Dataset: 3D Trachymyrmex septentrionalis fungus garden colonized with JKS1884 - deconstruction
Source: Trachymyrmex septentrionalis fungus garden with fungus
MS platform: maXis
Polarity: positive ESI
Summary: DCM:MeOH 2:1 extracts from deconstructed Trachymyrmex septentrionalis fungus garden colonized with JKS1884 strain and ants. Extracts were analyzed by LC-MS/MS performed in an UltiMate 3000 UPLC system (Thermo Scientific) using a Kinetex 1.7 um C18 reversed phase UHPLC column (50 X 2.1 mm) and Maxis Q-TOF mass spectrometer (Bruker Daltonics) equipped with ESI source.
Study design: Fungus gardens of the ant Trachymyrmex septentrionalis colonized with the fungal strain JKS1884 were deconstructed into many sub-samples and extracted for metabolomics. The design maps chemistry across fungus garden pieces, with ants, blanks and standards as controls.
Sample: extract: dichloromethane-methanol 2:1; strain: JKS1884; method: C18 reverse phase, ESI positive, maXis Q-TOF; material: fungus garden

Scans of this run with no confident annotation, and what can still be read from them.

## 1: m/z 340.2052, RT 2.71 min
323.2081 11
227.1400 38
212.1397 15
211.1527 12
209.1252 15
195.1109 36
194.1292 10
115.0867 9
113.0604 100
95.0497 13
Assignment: Fragments with one fitting formula: 115.0867 C5H11N2O+, 113.0604 C6H9O2+, 95.0497 C6H7O+. No confident formula. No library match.

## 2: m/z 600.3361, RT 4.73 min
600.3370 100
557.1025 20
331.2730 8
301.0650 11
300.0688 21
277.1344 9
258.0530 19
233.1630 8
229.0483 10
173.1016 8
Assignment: No confident formula. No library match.

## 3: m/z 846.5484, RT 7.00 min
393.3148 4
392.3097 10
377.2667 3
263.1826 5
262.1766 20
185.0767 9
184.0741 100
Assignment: [M+H]+ of C44H80NO12P; a weak lead is CCCCCCC=CCCCCCCCC(=O)OCC(COP(=O)([O-])OCC[N+](C)(C)C)OC(=O)CCCC=CCC1C(O)CC(O)OC1C=CC(O)CCCCC or something close to it.
Assigned peaks: 184.0741 C5H15NO4P+

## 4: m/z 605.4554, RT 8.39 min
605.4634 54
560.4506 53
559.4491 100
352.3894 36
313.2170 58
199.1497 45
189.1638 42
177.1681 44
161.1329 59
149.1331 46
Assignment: Fragments with one fitting formula: 161.1329 C12H17+, 149.1331 C11H17+. No confident formula. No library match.

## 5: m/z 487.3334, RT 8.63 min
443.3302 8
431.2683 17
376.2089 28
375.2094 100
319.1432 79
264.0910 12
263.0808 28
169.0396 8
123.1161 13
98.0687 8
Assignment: Ion formula probably C30H48O3P+. A better scan would help confirm this.

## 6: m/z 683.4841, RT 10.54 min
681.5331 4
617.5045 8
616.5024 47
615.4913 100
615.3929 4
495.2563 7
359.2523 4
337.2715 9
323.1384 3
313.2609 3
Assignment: Ion formula probably C40H68NaO7+. Another ion of the same compound would help confirm this.
